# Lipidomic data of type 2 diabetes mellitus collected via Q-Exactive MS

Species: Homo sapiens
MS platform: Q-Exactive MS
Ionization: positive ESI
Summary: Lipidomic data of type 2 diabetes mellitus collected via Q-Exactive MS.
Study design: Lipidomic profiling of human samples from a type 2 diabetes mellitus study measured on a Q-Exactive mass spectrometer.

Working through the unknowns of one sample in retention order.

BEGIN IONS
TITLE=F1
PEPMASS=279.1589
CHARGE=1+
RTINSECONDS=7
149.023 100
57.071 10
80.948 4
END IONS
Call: Likely Dibutyl phthalate, CCCCOC(=O)c1ccccc1C(=O)OCCCC or a close isomer (C16H22O4, [M+H]+).
Possible structures for C16H22O4 [M+H]+ (probability): Dibutyl phthalate, CCCCOC(=O)c1ccccc1C(=O)OCCCC: 81%; Diisobutyl phthalate, CC(C)COC(=O)c1ccccc1C(=O)OCC(C)C: 6%; not listed: 13%
Annotated peaks: 149.023 C8H5O3+; 57.071 C4H9+

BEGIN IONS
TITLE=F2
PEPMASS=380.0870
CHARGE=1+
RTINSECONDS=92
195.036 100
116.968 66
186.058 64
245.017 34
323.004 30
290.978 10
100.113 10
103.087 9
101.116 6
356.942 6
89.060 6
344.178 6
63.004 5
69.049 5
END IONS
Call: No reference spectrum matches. No formula scored well. Fragments with one fitting formula: 103.087 C4H11N2O+, 100.113 C6H14N+, 89.060 C4H9O2+.

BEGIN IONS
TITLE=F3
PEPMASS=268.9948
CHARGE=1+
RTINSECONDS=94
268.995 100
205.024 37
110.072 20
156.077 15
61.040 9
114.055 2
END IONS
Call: Ion formula C5H12NaO7P2+; adduct and structure open. Another ion of the same compound would help confirm this.

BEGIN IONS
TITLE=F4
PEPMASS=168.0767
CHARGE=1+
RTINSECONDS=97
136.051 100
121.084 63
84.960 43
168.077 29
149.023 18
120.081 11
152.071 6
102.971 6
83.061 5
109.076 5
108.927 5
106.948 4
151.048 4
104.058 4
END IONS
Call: Tentative composition C7H10N3O2+. Possibly formed in the source.

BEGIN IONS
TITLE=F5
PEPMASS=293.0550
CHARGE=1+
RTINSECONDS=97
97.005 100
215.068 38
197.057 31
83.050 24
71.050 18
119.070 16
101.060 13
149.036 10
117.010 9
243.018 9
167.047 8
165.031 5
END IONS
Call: Ion C7H19O8P2+, likely [M+H]+ of C7H18O8P2; structure open. This scan alone may not settle the call.
Possible structures for C7H18O8P2 [M+H]+ (probability): CP(=O)(O)OCC(CO)(CO)COP(C)(=O)O: 37%; not listed: 63%
Annotated peaks: 197.057 C6H14O5P+ loss of CH5O3P; 167.047 C5H12O4P+; 165.031 C5H10O4P+; 149.036 C5H10O3P+; 119.070 C5H11O3+; 101.060 C5H9O2+; 97.005 CH6O3P+; 83.050 C5H7O+; 71.050 C4H7O+

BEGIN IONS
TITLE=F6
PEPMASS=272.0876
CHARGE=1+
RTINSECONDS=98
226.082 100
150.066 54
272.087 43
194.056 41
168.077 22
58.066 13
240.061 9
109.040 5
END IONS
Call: Ion C10H14N3O6+, likely [M+H]+ of C10H13N3O6; structure open.
Possible structures for C10H13N3O6 [M+H]+ (probability): O=C(O)CC(NC(Cc1cnc[nH]1)C(=O)O)C(=O)O: 24%; not listed: 76%
Annotated peaks: 272.087 precursor; 194.056 C8H8N3O3+ loss of C2H6O3; 168.077 C7H10N3O2+; 150.066 C7H8N3O+; 109.040 C5H5N2O+; 58.066 C3H8N+

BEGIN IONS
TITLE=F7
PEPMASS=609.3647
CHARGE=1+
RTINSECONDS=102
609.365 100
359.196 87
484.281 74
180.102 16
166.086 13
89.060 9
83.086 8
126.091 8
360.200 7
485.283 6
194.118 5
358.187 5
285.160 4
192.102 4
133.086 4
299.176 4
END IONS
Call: Ion C34H49N4O6+, likely [M+H]+ of C34H48N4O6; structure open.
Possible structures for C34H48N4O6 [M+H]+ (probability): CCC1C(=O)NC(C(C)C2=NC(=Cc3[nH]c(CC4NC(=O)C(C)C4CC)c(C)c3CCC(=O)O)C(CCC(=O)O)=C2C)C1C: 16%; CCC1=C(C)C(Cc2[nH]c(CC3N=C(CC4NC(=O)C(C)C4CC)C(C)=C3CCC(=O)O)c(CCC(=O)OC)c2C)NC1=O (in silico): 4%; not listed: 80%
Annotated peaks: 609.365 precursor; 484.281 C27H38N3O5+; 299.176 C18H23N2O2+; 194.118 C11H16NO2+; 192.102 C11H14NO2+; 180.102 C10H14NO2+; 166.086 C9H12NO2+; 126.091 C7H12NO+; 83.086 C6H11+

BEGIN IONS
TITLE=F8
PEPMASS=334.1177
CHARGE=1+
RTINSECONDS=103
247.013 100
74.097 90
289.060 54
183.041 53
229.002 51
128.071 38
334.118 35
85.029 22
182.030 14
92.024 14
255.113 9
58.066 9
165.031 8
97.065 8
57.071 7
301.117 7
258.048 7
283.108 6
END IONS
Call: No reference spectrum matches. No formula scored well. Losses from the precursor: C2H7N to 289.060. Fragments with one fitting formula: 128.071 C6H10NO2+, 97.065 C6H9O+, 85.029 C4H5O2+, 74.097 C4H12N+.

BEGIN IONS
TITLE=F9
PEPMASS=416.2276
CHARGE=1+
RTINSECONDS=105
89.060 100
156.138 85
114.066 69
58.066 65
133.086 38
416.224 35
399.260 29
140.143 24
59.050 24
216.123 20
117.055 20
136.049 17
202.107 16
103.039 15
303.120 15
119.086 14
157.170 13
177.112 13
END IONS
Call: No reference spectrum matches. No formula scored well. Fragments with one fitting formula: 140.143 C9H18N+, 133.086 C6H13O3+, 119.086 C9H11+, 117.055 C5H9O3+, 114.066 C4H8N3O+, 103.039 C4H7O3+, 89.060 C4H9O2+. Often a marker: 133.086 (polyethylene glycol unit), 89.060 (polyethylene glycol unit); isomers are possible.

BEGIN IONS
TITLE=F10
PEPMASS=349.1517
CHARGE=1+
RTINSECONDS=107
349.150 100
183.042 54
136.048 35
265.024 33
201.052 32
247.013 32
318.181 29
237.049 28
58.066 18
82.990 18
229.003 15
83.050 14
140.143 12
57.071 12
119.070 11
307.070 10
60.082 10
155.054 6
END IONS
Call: Ion formula C19H22N2NaO3+; adduct and structure open. Another ion of the same compound would help confirm this.

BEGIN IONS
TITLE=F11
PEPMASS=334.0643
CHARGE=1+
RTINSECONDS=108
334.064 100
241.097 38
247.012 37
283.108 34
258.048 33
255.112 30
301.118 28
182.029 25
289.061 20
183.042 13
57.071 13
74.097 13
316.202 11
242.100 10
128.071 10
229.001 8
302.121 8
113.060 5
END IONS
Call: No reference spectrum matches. No formula scored well. Fragments with one fitting formula: 128.071 C6H10NO2+, 113.060 C6H9O2+, 74.097 C4H12N+.

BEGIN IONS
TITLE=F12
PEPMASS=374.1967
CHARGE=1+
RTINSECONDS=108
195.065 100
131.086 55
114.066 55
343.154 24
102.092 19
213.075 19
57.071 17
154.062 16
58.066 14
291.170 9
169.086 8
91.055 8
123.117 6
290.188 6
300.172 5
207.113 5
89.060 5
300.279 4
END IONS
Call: [M+H]+ of C21H27NO5; best candidate, uncertain: CCC(COC(=O)c1cc(OC)c(OC)c(OC)c1)(NC)c1ccccc1.
Possible structures for C21H27NO5 [M+H]+ (probability): CCC(COC(=O)c1cc(OC)c(OC)c(OC)c1)(NC)c1ccccc1: 68%; not listed: 32%
Annotated peaks: 213.075 C10H13O5+; 195.065 C10H11O4+; 169.086 C9H13O3+; 154.062 C8H10O3+•; 131.086 C10H11+; 123.117 C9H15+; 102.092 C5H12NO+; 91.055 C7H7+; 58.066 C3H8N+; 57.071 C4H9+

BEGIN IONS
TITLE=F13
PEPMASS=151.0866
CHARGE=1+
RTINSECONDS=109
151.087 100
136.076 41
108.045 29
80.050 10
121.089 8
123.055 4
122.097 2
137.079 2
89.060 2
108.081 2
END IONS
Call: Ion formula C8H11N2O+; adduct and structure open.

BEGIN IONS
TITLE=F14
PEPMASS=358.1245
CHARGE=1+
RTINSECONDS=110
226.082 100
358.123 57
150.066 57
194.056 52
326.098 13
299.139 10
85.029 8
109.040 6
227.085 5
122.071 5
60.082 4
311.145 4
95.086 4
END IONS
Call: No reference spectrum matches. No formula scored well. Losses from the precursor: C5H8O4 to 226.082. Fragments with one fitting formula: 150.066 C7H8N3O+, 109.040 C5H5N2O+, 85.029 C4H5O2+.

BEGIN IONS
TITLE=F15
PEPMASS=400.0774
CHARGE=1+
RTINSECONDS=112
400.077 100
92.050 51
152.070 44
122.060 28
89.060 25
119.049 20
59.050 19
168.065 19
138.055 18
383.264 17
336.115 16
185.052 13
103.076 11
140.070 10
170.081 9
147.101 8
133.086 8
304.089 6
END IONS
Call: Likely COc1ccnc(CS(=O)(=O)c2nc3ccc(OC(F)F)cc3[nH]2)c1OC (C16H15F2N3O5S, [M+H]+).
Possible structures for C16H15F2N3O5S [M+H]+ (probability): COc1ccnc(CS(=O)(=O)c2nc3ccc(OC(F)F)cc3[nH]2)c1OC: 79%; not listed: 21%
Annotated peaks: 400.077 precursor; 304.089 C15H16N2O3S+•; 152.070 C8H10NO2+ from *Cc1nccc(OC)c1OC; 140.070 C7H10NO2+ from *c1nccc(OC)c1OC; 138.055 C7H8NO2+ from *c1nccc(OC)c1OC; 133.086 C6H13O3+; 122.060 C7H8NO+; 119.049 C8H7O+; 103.076 C5H11O2+; 89.060 C4H9O2+; 59.050 C3H7O+

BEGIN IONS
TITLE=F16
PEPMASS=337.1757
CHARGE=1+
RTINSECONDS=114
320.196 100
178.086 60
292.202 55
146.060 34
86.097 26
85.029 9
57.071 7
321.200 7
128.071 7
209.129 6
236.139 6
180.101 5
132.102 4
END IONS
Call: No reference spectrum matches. No formula scored well. Fragments with one fitting formula: 128.071 C6H10NO2+, 86.097 C5H12N+, 85.029 C4H5O2+, 57.071 C4H9+. Often a marker: 86.097 (leucine or isoleucine immonium); isomers are possible.

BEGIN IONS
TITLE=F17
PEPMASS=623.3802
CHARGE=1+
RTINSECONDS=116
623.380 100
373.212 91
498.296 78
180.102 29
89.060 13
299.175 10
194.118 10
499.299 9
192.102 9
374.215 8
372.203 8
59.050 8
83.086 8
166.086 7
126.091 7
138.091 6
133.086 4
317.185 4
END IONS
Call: Ion C35H51N4O6+, likely [M+H]+ of C35H50N4O6; structure open.
Annotated peaks: 623.380 precursor; 498.296 C28H40N3O5+; 299.175 C15H25NO5+•; 194.118 C11H16NO2+; 192.102 C11H14NO2+; 180.102 C10H14NO2+; 166.086 C9H12NO2+; 138.091 C8H12NO+; 126.091 C7H12NO+; 83.086 C6H11+; 59.050 C3H7O+

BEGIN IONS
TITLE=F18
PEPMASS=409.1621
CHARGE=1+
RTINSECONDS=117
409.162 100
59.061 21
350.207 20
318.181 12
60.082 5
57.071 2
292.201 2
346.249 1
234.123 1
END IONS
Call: Ion formula C22H26NaO6+; adduct and structure open. Another ion of the same compound would help confirm this.

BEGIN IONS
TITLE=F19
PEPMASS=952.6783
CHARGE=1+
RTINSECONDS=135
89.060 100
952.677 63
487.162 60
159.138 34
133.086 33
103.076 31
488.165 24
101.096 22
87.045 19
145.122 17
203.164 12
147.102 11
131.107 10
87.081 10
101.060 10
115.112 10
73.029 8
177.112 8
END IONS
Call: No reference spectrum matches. No formula scored well. Fragments with one fitting formula: 147.102 C7H15O3+, 133.086 C6H13O3+, 131.107 C7H15O2+, 115.112 C7H15O+, 103.076 C5H11O2+, 101.096 C6H13O+, 101.060 C5H9O2+, 89.060 C4H9O2+, 87.081 C5H11O+, 87.045 C4H7O2+, 73.029 C3H5O2+. Often a marker: 133.086 (polyethylene glycol unit), 89.060 (polyethylene glycol unit); isomers are possible.

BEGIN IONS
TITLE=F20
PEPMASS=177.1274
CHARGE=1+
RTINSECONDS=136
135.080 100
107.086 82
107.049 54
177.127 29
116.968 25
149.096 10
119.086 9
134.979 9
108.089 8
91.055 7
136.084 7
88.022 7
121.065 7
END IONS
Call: Ion C12H17O+, likely [M+H]+ of C12H16O; structure open.
Annotated peaks: 177.127 precursor; 149.096 C10H13O+ loss of C2H4; 135.080 C9H11O+ loss of C3H6; 121.065 C8H9O+ loss of C4H8; 119.086 C9H11+ loss of C3H6O; 107.086 C8H11+ loss of C4H6O; 107.049 C7H7O+ loss of C5H10; 91.055 C7H7+ loss of C5H10O

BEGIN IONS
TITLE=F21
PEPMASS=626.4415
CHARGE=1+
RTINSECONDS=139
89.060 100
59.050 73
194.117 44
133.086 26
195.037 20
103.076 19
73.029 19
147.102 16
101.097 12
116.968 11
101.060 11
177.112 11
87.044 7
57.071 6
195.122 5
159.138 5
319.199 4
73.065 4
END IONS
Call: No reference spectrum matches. No formula scored well. Fragments with one fitting formula: 147.102 C7H15O3+, 103.076 C5H11O2+, 101.097 C6H13O+, 101.060 C5H9O2+, 89.060 C4H9O2+, 87.044 C4H7O2+, 73.029 C3H5O2+. Often a marker: 89.060 (polyethylene glycol unit); isomers are possible.

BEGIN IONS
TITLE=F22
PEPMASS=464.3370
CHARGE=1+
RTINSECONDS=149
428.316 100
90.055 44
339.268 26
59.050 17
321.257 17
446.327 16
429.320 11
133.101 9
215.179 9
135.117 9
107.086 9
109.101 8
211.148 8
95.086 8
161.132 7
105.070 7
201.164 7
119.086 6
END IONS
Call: Ion C27H46NO5+, likely [M+H]+ of C27H45NO5; structure open.

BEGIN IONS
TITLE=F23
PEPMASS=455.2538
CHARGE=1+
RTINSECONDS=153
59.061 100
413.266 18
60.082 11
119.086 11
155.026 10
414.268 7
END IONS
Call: Tentative composition C26H35N2O5+. Another ion of the same compound would help confirm this.
Annotated peaks: 119.086 C9H11+; 60.082 C3H10N+; 59.061 C2H7N2+

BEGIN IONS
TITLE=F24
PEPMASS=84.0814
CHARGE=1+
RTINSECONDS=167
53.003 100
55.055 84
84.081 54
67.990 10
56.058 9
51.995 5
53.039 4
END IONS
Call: Tentative composition C5H10N+.

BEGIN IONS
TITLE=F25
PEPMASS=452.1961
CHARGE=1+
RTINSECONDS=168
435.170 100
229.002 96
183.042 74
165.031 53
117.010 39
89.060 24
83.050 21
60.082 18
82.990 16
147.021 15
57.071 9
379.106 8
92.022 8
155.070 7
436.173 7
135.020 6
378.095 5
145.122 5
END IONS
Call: Ion C19H36NO7P2+, likely [M+NH4]+ of C19H32O7P2; structure open.
Possible structures for C19H32O7P2 [M+NH4]+ (probability): CC(C)(C)c1ccc(OP2OCC(CO)(COP(O)O)CO2)c(C(C)(C)C)c1 (in silico): 19%; not listed: 81%
Annotated peaks: 435.170 C19H33O7P2+ loss of NH3; 229.002 C5H11O6P2+; 165.031 C5H10O4P+; 147.021 C5H8O3P+; 145.122 C8H17O2+; 135.020 C4H8O3P+; 89.060 C4H9O2+; 83.050 C5H7O+; 82.990 H4O3P+; 57.071 C4H9+
